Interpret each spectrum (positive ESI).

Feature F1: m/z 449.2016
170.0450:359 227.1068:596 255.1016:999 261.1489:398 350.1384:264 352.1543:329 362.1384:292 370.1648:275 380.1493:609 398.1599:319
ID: Reads as metal adduct ion. Confidence 0.55. tR 4.5 min.

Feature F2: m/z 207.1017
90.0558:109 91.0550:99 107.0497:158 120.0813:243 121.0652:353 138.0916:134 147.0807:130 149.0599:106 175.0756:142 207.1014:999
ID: Precursor loses CH4O to 175.0756, C2H4O2 to 147.0807. Small ions: 138.0916 C8H12NO+, 121.0652 C8H9O+, 107.0497 C7H7O+, 91.0550 C7H7+. Formula: undetermined. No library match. tR 4.7 min.

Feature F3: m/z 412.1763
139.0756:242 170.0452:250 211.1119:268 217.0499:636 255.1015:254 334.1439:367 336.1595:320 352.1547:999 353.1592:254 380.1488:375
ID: Likely calcium adduct ion: CaC16H35NO6Cl+. Confidence 0.50. tR 4.7 min.

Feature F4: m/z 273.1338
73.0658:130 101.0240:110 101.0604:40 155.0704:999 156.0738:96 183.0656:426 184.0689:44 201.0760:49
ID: Candidate ion formulas, none certain: C13H21O6+, score 0.83. If right, neutral C13H20O6, [M+H]+. Under C13H21O6+: peaks explained: 201.0760 C9H13O5+, 183.0656 C9H11O4+, 155.0704 C8H11O3+, 101.0604 C5H9O2+, 101.0240 C4H5O3+, 73.0658 C4H9O+. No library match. tR 4.6 min.

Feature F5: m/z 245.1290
69.0345:137[C4H5O+] 70.0662:774[C4H8N+] 73.0658:157[C4H9O+] 111.0446:180[C6H7O2+] 117.0551:144 120.0812:880[C8H10N+] 171.0654:393 204.1023:231[C12H14NO2+ (loss of C2H3N)] 217.1339:160[C13H17N2O+ (loss of CO)] 245.1285:999[precursor]
ID: Likely cyclo(L-Phe-D-Pro), O=C1NC(Cc2ccccc2)C(=O)N2CCCC12 or a close isomer (C14H16N2O2, [M+H]+). Confidence 0.77. tR 4.7 min.
Ranked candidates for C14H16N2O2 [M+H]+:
- 77% cyclo(L-Phe-D-Pro), O=C1NC(Cc2ccccc2)C(=O)N2CCCC12
- 23% not listed

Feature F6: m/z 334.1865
101.0604:598[C5H9O2+] 111.0445:356[C6H7O2+] 117.0550:999[C5H9O3+] 129.0551:406[C6H9O3+] 151.0391:300[C8H7O3+] 165.0912:651[C10H13O2+] 171.0653:482[C8H11O4+] 177.0187:390[C9H5O4+] 205.0135:555 263.0549:309
ID: Best ion formula, uncertain: C15H28NO7+. A better scan would help confirm this. Confidence 0.64. tR 4.7 min.

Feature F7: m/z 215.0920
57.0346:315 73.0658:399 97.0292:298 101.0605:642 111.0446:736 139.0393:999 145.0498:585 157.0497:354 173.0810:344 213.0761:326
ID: Small ions: 139.0393 C7H7O3+, 111.0446 C6H7O2+, 101.0605 C5H9O2+, 97.0292 C5H5O2+. Formula: undetermined. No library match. tR 4.5 min.

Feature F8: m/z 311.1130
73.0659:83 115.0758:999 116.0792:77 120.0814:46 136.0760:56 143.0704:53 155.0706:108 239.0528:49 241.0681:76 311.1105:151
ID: Small ions: 155.0706 C8H11O3+, 136.0760 C8H10NO+, 115.0758 C6H11O2+. Candidate ion formulas, none certain: C15H19O7+, score 0.28. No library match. tR 4.5 min.

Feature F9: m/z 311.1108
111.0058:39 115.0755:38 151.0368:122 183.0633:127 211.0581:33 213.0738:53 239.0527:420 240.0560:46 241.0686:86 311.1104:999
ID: Small ions: 115.0755 C6H11O2+. Formula: undetermined. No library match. tR 4.7 min.

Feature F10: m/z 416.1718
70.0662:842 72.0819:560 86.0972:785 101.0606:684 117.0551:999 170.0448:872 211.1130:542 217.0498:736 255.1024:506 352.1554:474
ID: Small ions: 117.0551 C5H9O3+, 101.0606 C5H9O2+, 86.0972 C5H12N+. Formula: undetermined. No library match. tR 4.5 min.

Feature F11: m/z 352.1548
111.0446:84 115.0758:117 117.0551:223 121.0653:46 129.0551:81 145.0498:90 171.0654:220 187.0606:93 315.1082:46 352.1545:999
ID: Candidate ion formulas, none certain: C21H22NO4+, score 0.62. Under C21H22NO4+: fragments: 171.0654 C8H11O4+, 145.0498 C6H9O4+, 129.0551 C6H9O3+, 121.0653 C8H9O+, 117.0551 C5H9O3+, 115.0758 C6H11O2+, 111.0446 C6H7O2+. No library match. tR 4.7 min.

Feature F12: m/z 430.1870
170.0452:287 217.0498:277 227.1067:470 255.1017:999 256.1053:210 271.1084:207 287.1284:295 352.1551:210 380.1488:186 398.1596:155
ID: Reads as metal adduct ion. Confidence 0.67. tR 4.5 min.

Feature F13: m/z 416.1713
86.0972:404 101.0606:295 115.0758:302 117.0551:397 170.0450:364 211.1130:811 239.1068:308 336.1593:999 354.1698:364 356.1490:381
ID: Likely calcium adduct ion: CaC16H30N3O7+. Confidence 0.57. tR 4.7 min.

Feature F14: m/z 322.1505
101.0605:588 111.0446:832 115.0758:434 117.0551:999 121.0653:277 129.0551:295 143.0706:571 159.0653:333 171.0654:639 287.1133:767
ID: Small ions: 143.0706 C7H11O3+, 129.0551 C6H9O3+, 121.0653 C8H9O+, 117.0551 C5H9O3+, 115.0758 C6H11O2+, 111.0446 C6H7O2+, 101.0605 C5H9O2+. Candidate ion formulas, none certain: C14H28NO3S2+, score 0.10. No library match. tR 4.6 min.

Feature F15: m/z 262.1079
73.0658:185[C4H9O+] 86.0609:282[C4H8NO+] 101.0604:192[C5H9O2+] 120.0812:999[C8H10N+] 121.0653:159[C8H9O+] 177.0912:186[C11H13O2+ (loss of C3H3NO2)] 193.0499:280[C10H9O4+ (loss of C4H7N)] 202.0865:204[C12H12NO2+ (loss of C2H4O2)] 204.1022:465[C12H14NO2+ (loss of C2H2O2)] 220.0970:187[C12H14NO3+ (loss of C2H2O)]
ID: Best ion formula, uncertain: C14H16NO4+. Confidence 0.65. tR 4.7 min.

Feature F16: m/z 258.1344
71.0138:635[C3H3O2+] 73.0658:585[C4H9O+] 86.0972:321[C5H12N+] 101.0605:999[C5H9O2+] 115.0758:260[C6H11O2+] 144.0657:232[C6H10NO3+] 181.0863:437[C10H13O3+ (loss of C2H7NO2)] 186.0765:608[C8H12NO4+ (loss of C4H8O)] 196.1335:216[C11H18NO2+ (loss of CH2O3)] 240.1229:305[C12H18NO4+ (loss of H2O)]
ID: Best ion formula, uncertain: C12H20NO5+. Confidence 0.71. tR 4.5 min.

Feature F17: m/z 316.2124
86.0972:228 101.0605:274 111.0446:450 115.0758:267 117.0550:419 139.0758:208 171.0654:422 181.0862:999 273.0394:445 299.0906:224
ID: Small ions: 117.0550 C5H9O3+, 115.0758 C6H11O2+, 111.0446 C6H7O2+, 101.0605 C5H9O2+, 86.0972 C5H12N+. Formula: undetermined. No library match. tR 4.6 min.

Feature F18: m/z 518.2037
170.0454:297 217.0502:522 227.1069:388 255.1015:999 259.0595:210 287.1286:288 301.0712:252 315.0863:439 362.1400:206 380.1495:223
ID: Formula: undetermined. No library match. tR 4.5 min.

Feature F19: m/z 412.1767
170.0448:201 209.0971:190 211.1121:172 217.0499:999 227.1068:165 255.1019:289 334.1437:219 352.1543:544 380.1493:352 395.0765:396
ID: Precursor loses C8H13NO5 to 209.0971. Formula: undetermined. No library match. tR 4.5 min.

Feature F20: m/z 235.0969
73.0658:80[C4H9O+] 101.0605:78[C5H9O2+] 107.0498:127[C7H7O+] 188.0715:41 191.0707:404[C11H11O3+ (loss of C2H4O)] 192.0743:48 193.0503:34[C10H9O4+ (loss of C3H6)] 217.0862:48[C13H13O3+ (loss of H2O)] 233.0809:31 235.0966:999[precursor]
ID: Likely formula C13H14O4 ([M+H]+, ion C13H15O4+). Confidence 0.85. tR 4.6 min.

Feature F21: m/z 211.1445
70.0662:155[C4H8N+] 86.0972:395[C5H12N+] 91.0551:276[C7H7+] 98.0608:82[C5H8NO+] 111.0445:80[C6H7O2+] 139.0393:108 153.0184:645 154.0217:54 183.1496:69[C10H19N2O+ (loss of CO)] 211.1444:999[precursor]
ID: Likely formula C11H18N2O2 ([M+H]+, ion C11H19N2O2+). Confidence 0.91. tR 4.6 min.

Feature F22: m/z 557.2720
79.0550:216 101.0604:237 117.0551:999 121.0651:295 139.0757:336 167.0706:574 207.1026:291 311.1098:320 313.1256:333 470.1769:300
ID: Small ions: 121.0651 C8H9O+, 117.0551 C5H9O3+, 101.0604 C5H9O2+, 79.0550 C6H7+. Formula: undetermined. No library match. tR 4.6 min.

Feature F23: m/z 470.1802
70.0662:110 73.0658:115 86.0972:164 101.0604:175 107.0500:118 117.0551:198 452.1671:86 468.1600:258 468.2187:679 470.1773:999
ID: Small ions: 117.0551 C5H9O3+, 107.0500 C7H7O+, 101.0604 C5H9O2+, 86.0972 C5H12N+. Formula: undetermined. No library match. tR 4.6 min.

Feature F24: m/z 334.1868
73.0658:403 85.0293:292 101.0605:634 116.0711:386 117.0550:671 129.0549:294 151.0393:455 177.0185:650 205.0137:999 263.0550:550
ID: Small ions: 129.0549 C6H9O3+, 117.0550 C5H9O3+, 116.0711 C5H10NO2+, 101.0605 C5H9O2+, 85.0293 C4H5O2+. Formula: undetermined. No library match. tR 4.5 min.

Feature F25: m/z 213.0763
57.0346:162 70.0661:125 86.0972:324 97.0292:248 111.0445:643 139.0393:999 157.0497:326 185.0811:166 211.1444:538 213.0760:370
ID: Precursor loses CO to 185.0811. Small ions: 139.0393 C7H7O3+, 111.0445 C6H7O2+, 97.0292 C5H5O2+. Formula: undetermined. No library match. tR 4.5 min.

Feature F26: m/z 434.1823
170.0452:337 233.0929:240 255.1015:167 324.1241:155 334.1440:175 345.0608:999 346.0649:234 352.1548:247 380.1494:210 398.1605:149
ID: Formula: undetermined. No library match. tR 4.5 min.

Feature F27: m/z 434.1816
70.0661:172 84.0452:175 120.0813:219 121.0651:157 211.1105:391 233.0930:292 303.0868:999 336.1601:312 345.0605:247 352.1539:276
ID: Small ions: 121.0651 C8H9O+, 120.0813 C8H10N+, 84.0452 C4H6NO+. Formula: undetermined. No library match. tR 4.7 min.

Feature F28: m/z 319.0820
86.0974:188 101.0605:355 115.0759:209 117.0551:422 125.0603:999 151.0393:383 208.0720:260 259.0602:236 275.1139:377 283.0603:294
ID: Small ions: 125.0603 C7H9O2+, 117.0551 C5H9O3+, 115.0759 C6H11O2+, 101.0605 C5H9O2+, 86.0974 C5H12N+. Formula: undetermined. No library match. tR 4.5 min.

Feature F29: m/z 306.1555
73.0658:225[C4H9O+] 101.0604:999[C5H9O2+] 102.0637:61 111.0445:185[C6H7O2+] 129.0551:881[C6H9O3+] 130.0584:66 143.0706:630[C7H11O3+] 171.0654:304[C8H11O4+] 183.0655:87 189.0761:73[C8H13O5+]
ID: Best ion formula, uncertain: C13H24NO7+. Confidence 0.59. tR 4.7 min.

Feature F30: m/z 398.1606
86.0973:692[C5H12N+] 101.0605:323[C5H9O2+] 115.0760:330[C6H11O2+] 117.0549:384[C5H9O3+] 170.0451:256[C7H8NO4+] 206.1181:297[C12H16NO2+] 211.1092:999 255.1026:223[C16H15O3+] 336.1606:410[C21H22NO3+ (loss of CH2O3)] 340.0579:290
ID: Best ion formula, uncertain: C22H24NO6+. A better scan would help confirm this. Confidence 0.65. tR 4.5 min.
Ranked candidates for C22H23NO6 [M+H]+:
- 6% CCCCC(NC(=O)COc1ccc2c(oc(=O)c3ccccc32)c1C)C(=O)O
- 5% CCC(C)C(NC(=O)COc1ccc2c(oc(=O)c3ccccc32)c1C)C(=O)O
- 89% not listed

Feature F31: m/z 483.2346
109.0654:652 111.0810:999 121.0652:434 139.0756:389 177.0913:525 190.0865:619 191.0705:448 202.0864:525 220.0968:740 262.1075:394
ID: Small ions: 121.0652 C8H9O+, 111.0810 C7H11O+, 109.0654 C7H9O+. Formula: undetermined. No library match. tR 4.7 min.

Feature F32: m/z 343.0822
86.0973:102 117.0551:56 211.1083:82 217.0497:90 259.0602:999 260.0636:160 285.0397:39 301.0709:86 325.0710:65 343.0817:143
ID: Small ions: 117.0551 C5H9O3+, 86.0973 C5H12N+. Formula: undetermined. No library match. tR 4.5 min.

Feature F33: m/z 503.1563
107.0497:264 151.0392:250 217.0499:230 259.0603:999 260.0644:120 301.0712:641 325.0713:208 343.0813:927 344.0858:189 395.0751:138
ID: Small ions: 107.0497 C7H7O+. Formula: undetermined. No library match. tR 4.6 min.

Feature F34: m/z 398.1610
70.0661:487[C4H8N+] 73.0658:560[C4H9O+] 86.0972:541[C5H12N+] 101.0604:669[C5H9O2+] 115.0757:529[C6H11O2+] 117.0547:532[C5H9O3+] 121.0654:486[C8H9O+] 211.1119:714[C15H15O+] 336.1596:999[C21H22NO3+ (loss of CH2O3)] 352.1547:847[C21H22NO4+ (loss of CH2O2)]
ID: Best ion formula, uncertain: C22H24NO6+. Confidence 0.61. tR 4.7 min.

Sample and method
Source: Fusarium fujikuroi
Mass spectrometer: Q Exactive
Treatment: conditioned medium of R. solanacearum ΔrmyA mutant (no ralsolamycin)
Material: culture extract
Medium: low-nitrogen ICI medium (6 mM NH4NO3)
Data set: Fusarium
Keywords: Co-Culture 10% ICI 100% ICI
